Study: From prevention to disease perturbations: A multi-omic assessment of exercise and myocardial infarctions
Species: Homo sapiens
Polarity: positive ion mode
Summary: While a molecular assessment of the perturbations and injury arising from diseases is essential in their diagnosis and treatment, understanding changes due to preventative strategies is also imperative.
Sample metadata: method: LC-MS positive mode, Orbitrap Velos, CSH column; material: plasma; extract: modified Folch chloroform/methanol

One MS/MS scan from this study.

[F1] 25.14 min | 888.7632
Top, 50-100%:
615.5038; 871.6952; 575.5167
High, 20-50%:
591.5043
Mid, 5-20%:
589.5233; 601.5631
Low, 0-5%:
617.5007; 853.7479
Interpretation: Best ion formula, uncertain: C55H102NO7+.
